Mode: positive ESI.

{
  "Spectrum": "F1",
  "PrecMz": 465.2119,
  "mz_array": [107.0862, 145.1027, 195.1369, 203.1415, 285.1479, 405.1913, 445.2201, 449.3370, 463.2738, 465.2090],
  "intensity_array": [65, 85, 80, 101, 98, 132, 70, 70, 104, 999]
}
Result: Ion formula probably C24H33O9+. Eluted at 288 s.

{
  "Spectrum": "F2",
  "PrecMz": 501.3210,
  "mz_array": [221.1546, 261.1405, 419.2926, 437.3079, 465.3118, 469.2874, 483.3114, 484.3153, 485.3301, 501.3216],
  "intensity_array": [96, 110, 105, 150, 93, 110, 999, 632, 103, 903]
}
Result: Ion formula probably C30H45O6+. Eluted at 289 s.
Fragment ions: m/z 484.3153 C30H44O5+• | m/z 483.3114 C30H43O5+ (loss of H2O) | m/z 419.2926 C29H39O2+ (loss of CH6O4)

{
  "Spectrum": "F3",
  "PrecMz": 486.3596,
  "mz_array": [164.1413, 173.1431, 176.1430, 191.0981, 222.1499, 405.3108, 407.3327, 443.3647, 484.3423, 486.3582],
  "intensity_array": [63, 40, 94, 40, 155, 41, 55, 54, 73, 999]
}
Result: No annotation. Eluted at 293 s.

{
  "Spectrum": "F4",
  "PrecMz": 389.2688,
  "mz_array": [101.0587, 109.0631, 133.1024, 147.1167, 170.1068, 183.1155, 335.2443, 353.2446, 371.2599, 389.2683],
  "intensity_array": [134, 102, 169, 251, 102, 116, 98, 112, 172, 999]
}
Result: The ion is C24H37O4+. Eluted at 292 s.

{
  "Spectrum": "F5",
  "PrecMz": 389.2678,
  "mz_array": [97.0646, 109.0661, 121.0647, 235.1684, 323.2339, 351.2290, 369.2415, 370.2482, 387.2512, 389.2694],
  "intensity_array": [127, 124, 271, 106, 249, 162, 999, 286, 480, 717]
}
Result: The ion is C24H37O4+. Eluted at 287 s.

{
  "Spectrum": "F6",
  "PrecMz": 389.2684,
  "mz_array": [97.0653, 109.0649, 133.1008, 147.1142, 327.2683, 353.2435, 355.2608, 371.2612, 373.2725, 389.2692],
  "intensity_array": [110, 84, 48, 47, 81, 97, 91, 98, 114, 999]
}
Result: Likely formula C24H36O4 ([M+H]+, ion C24H37O4+). Eluted at 294 s.

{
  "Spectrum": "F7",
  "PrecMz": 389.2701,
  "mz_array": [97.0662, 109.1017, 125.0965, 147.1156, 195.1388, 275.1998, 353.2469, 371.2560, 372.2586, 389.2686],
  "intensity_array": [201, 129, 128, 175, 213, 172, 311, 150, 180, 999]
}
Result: Ion formula probably C24H37O4+. Eluted at 291 s.

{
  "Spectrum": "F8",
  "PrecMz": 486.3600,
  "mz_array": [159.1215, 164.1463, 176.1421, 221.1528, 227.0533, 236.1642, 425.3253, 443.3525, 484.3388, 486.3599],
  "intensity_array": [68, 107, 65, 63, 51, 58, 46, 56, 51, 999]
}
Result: Neutral losses: HNCO to 443.3525. Eluted at 294 s.

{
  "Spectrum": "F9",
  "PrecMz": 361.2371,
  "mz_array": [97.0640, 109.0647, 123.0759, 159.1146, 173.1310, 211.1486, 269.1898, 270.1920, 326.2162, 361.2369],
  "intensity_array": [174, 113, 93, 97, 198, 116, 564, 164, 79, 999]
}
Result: Likely formula C22H32O4 ([M+H]+, ion C22H33O4+). Eluted at 290 s.
Candidates for C22H32O4 [M+H]+, with the chance of each: 9alpha-hydroxy-3-oxo-23,24-bisnorchol-4-en-22-oate, CC(C(=O)O)C1CCC2C3CCC4=CC(=O)CCC4(C)C3(O)CCC12C 0.29 | CC12CCC(=O)C=C1CCC1C2CCC2(C)C1CCC2(CCO)C(=O)O 0.07 | COC1(C(=O)CO)CCC2C3CCC4=CC(=O)CCC4(C)C3CCC21C 0.05 | Resocortol, CCC(=O)C1(O)CCC2C3CCC4=CC(=O)CCC4(C)C3C(O)CC21C 0.04 | none of these 0.55
Fragment ions: m/z 361.2369 C22H33O4+ (precursor) | m/z 269.1898 C19H25O+ (loss of C3H8O3) | m/z 211.1486 C16H19+ | m/z 173.1310 C13H17+ | m/z 109.0647 C7H9O+ | m/z 97.0640 C6H9O+

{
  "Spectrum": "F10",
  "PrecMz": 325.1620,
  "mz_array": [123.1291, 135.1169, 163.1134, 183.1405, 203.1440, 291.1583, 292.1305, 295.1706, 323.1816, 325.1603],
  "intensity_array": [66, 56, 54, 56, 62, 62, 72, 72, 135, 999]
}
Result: Ion formula probably C15H26NaO6+. This scan alone may not settle the call. Eluted at 295 s.

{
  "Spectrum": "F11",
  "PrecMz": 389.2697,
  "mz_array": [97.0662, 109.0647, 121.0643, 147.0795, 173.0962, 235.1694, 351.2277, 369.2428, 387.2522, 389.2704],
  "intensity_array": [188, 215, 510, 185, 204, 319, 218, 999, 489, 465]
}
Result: The ion is C24H37O4+. Eluted at 288 s.

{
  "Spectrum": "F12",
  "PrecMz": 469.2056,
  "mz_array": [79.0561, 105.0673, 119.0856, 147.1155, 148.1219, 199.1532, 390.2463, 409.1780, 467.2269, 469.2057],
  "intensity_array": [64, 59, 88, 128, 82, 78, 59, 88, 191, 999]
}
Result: Small ions: 119.0856 C9H11+. Eluted at 292 s.

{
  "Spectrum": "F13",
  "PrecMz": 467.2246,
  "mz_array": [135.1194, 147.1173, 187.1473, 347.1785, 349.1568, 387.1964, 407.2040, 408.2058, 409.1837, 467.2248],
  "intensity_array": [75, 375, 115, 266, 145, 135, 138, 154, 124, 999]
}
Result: Ion formula probably C22H36NaO9+. This scan alone may not settle the call. Eluted at 294 s.

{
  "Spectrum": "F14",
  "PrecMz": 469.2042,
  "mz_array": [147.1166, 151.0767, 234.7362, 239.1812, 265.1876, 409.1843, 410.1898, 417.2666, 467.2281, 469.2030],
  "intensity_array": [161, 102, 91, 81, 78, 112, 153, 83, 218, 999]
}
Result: Ion formula probably C21H34NaO10+. This scan alone may not settle the call. Eluted at 292 s.

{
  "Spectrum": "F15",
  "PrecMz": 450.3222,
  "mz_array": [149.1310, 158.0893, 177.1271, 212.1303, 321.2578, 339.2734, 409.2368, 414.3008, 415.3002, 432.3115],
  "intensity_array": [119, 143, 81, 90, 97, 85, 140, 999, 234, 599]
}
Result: Tentatively Glycohyodeoxycholic acid, CC(CCC(=O)NCC(=O)O)C1CCC2C3CC(O)C4CC(O)CCC4(C)C3CCC12C or a related isomer (C26H43NO5, [M+H]+). Class: Steroids and steroid derivatives. Eluted at 286 s.
Candidates for C26H43NO5 [M+H]+, with the chance of each: glycodeoxycholic acid, CC(CCC(=O)NCC(=O)O)C1CCC2C3CCC4CC(O)CCC4(C)C3CC(O)C12C 0.30 | Glycohyodeoxycholic acid, CC(CCC(=O)NCC(=O)O)C1CCC2C3CC(O)C4CC(O)CCC4(C)C3CCC12C 0.09 | none of these 0.61
Fragment ions: m/z 432.3115 C26H42NO4+ (loss of H2O) | m/z 414.3008 C26H40NO3+ (loss of 2 H2O) | m/z 321.2578 C24H33+ | m/z 177.1271 C12H17O+

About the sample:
Organism: Homo sapiens
Instrument: maXis
Study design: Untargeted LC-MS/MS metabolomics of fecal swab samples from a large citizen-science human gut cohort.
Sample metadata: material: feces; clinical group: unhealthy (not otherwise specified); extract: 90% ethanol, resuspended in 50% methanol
Title: AmericanGut3K dataset
Tags: Fecal
